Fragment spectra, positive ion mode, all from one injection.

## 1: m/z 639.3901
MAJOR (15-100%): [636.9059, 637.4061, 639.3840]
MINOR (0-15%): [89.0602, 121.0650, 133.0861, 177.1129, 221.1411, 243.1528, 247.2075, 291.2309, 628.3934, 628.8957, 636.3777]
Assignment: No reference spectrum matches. Formula: undetermined. By mass alone: 133.0861 C6H13O3+, 121.0650 C8H9O+, 89.0602 C4H9O2+. Possible markers: 133.0861 (polyethylene glycol unit), 89.0602 (polyethylene glycol unit). tR 6.2 min.

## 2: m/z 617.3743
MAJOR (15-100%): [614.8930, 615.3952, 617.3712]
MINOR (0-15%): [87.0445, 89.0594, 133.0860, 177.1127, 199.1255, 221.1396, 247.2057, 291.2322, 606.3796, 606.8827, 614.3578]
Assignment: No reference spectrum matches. Formula: undetermined. By mass alone: 133.0860 C6H13O3+, 89.0594 C4H9O2+, 87.0445 C4H7O2+. Possible markers: 133.0860 (polyethylene glycol unit), 89.0594 (polyethylene glycol unit). tR 6.2 min.

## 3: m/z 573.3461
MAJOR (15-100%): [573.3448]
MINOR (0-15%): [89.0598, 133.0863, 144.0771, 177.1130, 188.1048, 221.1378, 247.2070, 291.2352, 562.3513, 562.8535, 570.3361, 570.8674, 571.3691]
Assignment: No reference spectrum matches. Formula: undetermined. By mass alone: 133.0863 C6H13O3+, 89.0598 C4H9O2+. Possible markers: 133.0863 (polyethylene glycol unit), 89.0598 (polyethylene glycol unit). tR 6.2 min.

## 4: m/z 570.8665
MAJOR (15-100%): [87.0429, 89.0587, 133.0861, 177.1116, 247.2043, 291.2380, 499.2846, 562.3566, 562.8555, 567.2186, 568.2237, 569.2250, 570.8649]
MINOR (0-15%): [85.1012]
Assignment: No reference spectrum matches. Formula: undetermined. By mass alone: 133.0861 C6H13O3+, 89.0587 C4H9O2+, 85.1012 C6H13+. Possible markers: 133.0861 (polyethylene glycol unit), 89.0587 (polyethylene glycol unit). tR 6.2 min.

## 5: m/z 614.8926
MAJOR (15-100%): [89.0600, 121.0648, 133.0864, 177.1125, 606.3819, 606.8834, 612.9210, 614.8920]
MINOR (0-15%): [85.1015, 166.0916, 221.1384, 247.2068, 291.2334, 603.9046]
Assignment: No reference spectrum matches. Formula: undetermined. By mass alone: 133.0864 C6H13O3+, 121.0648 C8H9O+, 89.0600 C4H9O2+, 85.1015 C6H13+. Possible markers: 133.0864 (polyethylene glycol unit), 89.0600 (polyethylene glycol unit). tR 6.2 min.

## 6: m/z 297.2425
MAJOR (15-100%): [81.0704 [C6H9+], 95.0852 [C7H11+], 109.1011 [C8H13+], 123.1179, 127.1124 [C8H15O+], 169.1237, 279.2323 [C18H31O2+], 280.2366]
MINOR (0-15%): [83.0862 [C6H11+], 153.1260, 155.1438 [C10H19O+], 209.1527 [C13H21O2+], 251.2387, 261.2212 [C18H29O+]]
Assignment: Composition C18H33O3+; not identified further. Confidence 1.00. tR 6.2 min.

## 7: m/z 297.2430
MAJOR (15-100%): [169.1581 [C11H21O+], 183.1382 [C11H19O2+], 251.2379 [C17H31O+], 279.2309 [C18H31O2+]]
MINOR (0-15%): [95.0859 [C7H11+], 109.1006 [C8H13+], 135.1178, 141.1295, 151.1489, 170.1623, 184.1422, 252.2422, 280.2363, 297.2437 [C18H33O3+ precursor]]
Assignment: Likely formula C18H32O3 ([M+H]+, ion C18H33O3+). Confidence 0.90. tR 6.3 min.

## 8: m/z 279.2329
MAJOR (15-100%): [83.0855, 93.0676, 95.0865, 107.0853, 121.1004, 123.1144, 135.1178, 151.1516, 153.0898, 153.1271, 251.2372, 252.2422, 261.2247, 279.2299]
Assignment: Composition C18H31O2+; not identified further. tR 6.3 min.

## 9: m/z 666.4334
MAJOR (15-100%): [184.0730 [C5H15NO4P+], 663.4608, 664.4664, 666.4350 [C33H65NO10P+ precursor]]
MINOR (0-15%): [85.1031, 89.0617, 125.0006 [C2H6O4P+], 133.0869, 177.1130, 185.0771, 337.1055, 365.1402, 654.9496, 658.4050]
Assignment: Likely the lipid PC 25:1;O2 (C33H64NO10P, [M+H]+). A better scan would help confirm this. Confidence 0.77. tR 6.3 min.

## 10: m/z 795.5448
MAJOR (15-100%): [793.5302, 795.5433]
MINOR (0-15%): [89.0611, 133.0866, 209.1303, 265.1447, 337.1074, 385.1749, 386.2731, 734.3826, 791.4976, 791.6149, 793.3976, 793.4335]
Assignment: Ion formula probably C39H80NaO14+. Another ion of the same compound would help confirm this. tR 6.3 min.

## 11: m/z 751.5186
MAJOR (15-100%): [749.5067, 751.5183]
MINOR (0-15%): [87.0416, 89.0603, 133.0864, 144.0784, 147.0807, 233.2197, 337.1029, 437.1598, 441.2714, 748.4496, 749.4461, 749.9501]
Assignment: Ion formula probably C37H76NaO13+. Another ion of the same compound would help confirm this. tR 6.3 min.

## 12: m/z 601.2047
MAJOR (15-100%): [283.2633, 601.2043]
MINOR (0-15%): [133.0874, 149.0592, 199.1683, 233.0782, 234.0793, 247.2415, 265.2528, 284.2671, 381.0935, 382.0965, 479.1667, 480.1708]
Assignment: Ion formula probably C32H34NaO10+. A better scan would help confirm this. tR 6.4 min.

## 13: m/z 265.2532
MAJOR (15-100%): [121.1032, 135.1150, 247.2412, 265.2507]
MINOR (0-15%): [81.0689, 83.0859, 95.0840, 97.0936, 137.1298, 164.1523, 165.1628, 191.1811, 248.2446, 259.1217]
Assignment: Composition C18H33O+; not identified further. tR 6.4 min.

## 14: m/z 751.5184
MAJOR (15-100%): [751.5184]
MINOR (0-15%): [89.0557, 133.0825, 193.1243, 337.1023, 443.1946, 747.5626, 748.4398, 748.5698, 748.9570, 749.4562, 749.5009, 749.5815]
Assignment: Ion formula probably C37H76NaO13+. Another ion of the same compound would help confirm this. tR 6.4 min.

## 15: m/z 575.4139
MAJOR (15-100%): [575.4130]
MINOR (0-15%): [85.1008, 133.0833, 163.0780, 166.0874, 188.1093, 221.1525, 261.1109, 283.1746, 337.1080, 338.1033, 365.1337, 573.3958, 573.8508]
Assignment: Ion formula probably C29H60NaO9+. Another ion of the same compound would help confirm this. tR 6.4 min.

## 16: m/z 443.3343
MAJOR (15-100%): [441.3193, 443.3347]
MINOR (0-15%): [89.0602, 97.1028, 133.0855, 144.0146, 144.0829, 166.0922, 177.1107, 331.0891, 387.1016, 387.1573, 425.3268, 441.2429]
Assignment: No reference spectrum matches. Tentative formulas, best first: C25H47O6+ 0.36. By mass alone: 89.0602 C4H9O2+. Possible markers: 89.0602 (polyethylene glycol unit). tR 6.4 min.

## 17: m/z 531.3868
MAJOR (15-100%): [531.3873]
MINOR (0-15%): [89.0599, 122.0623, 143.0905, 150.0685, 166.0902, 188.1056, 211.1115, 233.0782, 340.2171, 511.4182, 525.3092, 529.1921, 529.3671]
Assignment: Ion formula probably C27H56NaO8+. Another ion of the same compound would help confirm this. tR 6.4 min.

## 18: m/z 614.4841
MAJOR (15-100%): [89.0596 [C4H9O2+], 133.0861 [C6H13O3+], 597.4564 [C31H65O10+], 614.4848 [C31H68NO10+ precursor]]
MINOR (0-15%): [85.1011 [C6H13+], 113.1308, 117.0976, 177.1113 [C8H17O4+], 221.1379 [C10H21O5+], 337.1071, 415.2597, 553.4321 [C29H61O9+], 598.4636, 612.4722]
Assignment: [M+NH4]+ of C31H64O10; a weak lead is CCCCCCCCCCCCCOCCOCCOCCOCCOCCOCCOCCOCCOCCO or something close to it. Confidence 0.51. tR 6.4 min.
Chance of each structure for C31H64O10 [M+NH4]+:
37% CCCCCCCCCCCCCOCCOCCOCCOCCOCCOCCOCCOCCOCCO
6% CC(C)CCCCCCCCCCOCCOCCOCCOCCOCCOCCOCCOCCOCCO
4% CCCCCCCCCCC(C)COCCOCCOCCOCCOCCOCCOCCOCCOCCO
53% none of these

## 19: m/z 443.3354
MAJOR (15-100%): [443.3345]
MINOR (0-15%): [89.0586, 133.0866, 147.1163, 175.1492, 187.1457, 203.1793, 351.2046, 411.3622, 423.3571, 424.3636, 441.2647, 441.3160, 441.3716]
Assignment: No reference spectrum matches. Formula: undetermined. By mass alone: 147.1163 C11H15+, 133.0866 C6H13O3+. tR 6.5 min.

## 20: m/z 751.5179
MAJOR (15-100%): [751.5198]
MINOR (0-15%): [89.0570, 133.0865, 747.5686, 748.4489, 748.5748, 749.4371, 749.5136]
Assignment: Ion formula probably C37H76NaO13+. Another ion of the same compound would help confirm this. tR 6.5 min.

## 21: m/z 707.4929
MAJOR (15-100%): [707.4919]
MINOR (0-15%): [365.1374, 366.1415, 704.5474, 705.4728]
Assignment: Ion formula probably C35H72NaO12+. Another ion of the same compound would help confirm this. tR 6.5 min.

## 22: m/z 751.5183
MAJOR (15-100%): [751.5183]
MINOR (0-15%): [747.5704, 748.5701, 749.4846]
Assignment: Ion formula probably C37H76NaO13+. Another ion of the same compound would help confirm this. tR 6.5 min.

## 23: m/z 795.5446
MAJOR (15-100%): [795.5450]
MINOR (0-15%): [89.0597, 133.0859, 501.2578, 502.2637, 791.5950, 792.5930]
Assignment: Ion formula probably C39H80NaO14+. Another ion of the same compound would help confirm this. tR 6.6 min.

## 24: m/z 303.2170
MAJOR (15-100%): [89.0230 [C3H5O3+], 145.0858 [C7H13O3+], 201.1491 [C11H21O3+]]
MINOR (0-15%): [90.0266, 146.0891, 173.0807, 202.1539, 219.1587]
Assignment: [M+H]+ of C16H30O5, probably dibutyl 2-butoxybutanedioate, CCCCOC(=O)CC(OCCCC)C(=O)OCCCC. Confidence 0.72. tR 6.6 min.
Chance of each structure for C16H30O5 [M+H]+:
72% dibutyl 2-butoxybutanedioate, CCCCOC(=O)CC(OCCCC)C(=O)OCCCC
3% bis(2-methylpropyl) 2-(2-methylpropoxy)butanedioate, CC(C)COC(=O)CC(OCC(C)C)C(=O)OCC(C)C
25% none of these

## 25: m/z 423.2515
MAJOR (15-100%): [134.9845 [C3H4O4P+], 152.9949 [C3H6O5P+], 162.9794 [C4H4O5P+], 180.9900 [C4H6O6P+], 199.0007 [C4H8O7P+], 237.0528 [C8H14O6P+], 367.1883 [C16H32O7P+], 423.2518 [C20H40O7P+ precursor]]
MINOR (0-15%): [181.9932, 255.0638 [C8H16O7P+], 293.1155 [C12H22O6P+], 294.1181, 311.1258 [C12H24O7P+], 349.1791]
Assignment: [M+H]+ of C20H39O7P, probably dibutyl 2-dibutoxyphosphorylbutanedioate, CCCCOC(=O)CC(C(=O)OCCCC)P(=O)(OCCCC)OCCCC. Confidence 0.76. tR 6.6 min.
Chance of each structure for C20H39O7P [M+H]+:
76% dibutyl 2-dibutoxyphosphorylbutanedioate, CCCCOC(=O)CC(C(=O)OCCCC)P(=O)(OCCCC)OCCCC
24% none of these

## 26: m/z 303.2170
MAJOR (15-100%): [89.0233 [C3H5O3+], 145.0858 [C7H13O3+], 201.1490 [C11H21O3+]]
MINOR (0-15%): [90.0277, 146.0905, 202.1529, 219.1581]
Assignment: [M+H]+ of C16H30O5, probably dibutyl 2-butoxybutanedioate, CCCCOC(=O)CC(OCCCC)C(=O)OCCCC. Confidence 0.72. tR 6.6 min.
Chance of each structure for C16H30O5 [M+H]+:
72% dibutyl 2-butoxybutanedioate, CCCCOC(=O)CC(OCCCC)C(=O)OCCCC
3% bis(2-methylpropyl) 2-(2-methylpropoxy)butanedioate, CC(C)COC(=O)CC(OCC(C)C)C(=O)OCC(C)C
25% none of these

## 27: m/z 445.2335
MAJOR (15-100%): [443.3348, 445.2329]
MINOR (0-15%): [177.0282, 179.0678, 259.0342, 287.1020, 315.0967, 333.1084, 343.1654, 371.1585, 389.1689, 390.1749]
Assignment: Ion formula probably C20H39NaO7P+. tR 6.6 min.

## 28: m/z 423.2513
MAJOR (15-100%): [152.9950 [C3H6O5P+], 162.9794 [C4H4O5P+], 180.9901 [C4H6O6P+], 199.0007 [C4H8O7P+], 237.0526 [C8H14O6P+], 293.1156 [C12H22O6P+], 311.1261 [C12H24O7P+], 367.1885 [C16H32O7P+], 423.2520 [C20H40O7P+ precursor]]
MINOR (0-15%): [134.9843 [C3H4O4P+], 181.9939, 255.0636 [C8H16O7P+], 349.1778 [C16H30O6P+], 368.1930]
Assignment: [M+H]+ of C20H39O7P, probably dibutyl 2-dibutoxyphosphorylbutanedioate, CCCCOC(=O)CC(C(=O)OCCCC)P(=O)(OCCCC)OCCCC. Confidence 0.76. tR 6.6 min.
Chance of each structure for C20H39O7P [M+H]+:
76% dibutyl 2-dibutoxyphosphorylbutanedioate, CCCCOC(=O)CC(C(=O)OCCCC)P(=O)(OCCCC)OCCCC
24% none of these

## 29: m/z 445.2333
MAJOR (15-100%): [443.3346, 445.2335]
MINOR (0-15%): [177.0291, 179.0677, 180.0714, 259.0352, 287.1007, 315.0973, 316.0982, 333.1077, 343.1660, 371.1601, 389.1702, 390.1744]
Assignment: Ion formula probably C20H39NaO7P+. tR 6.6 min.

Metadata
Species: Homo sapiens
Acquired on: maXis
Study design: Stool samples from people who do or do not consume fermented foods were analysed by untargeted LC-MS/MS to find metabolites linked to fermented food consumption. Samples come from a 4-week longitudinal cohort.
Material: feces
Dataset: Danone fermentation study
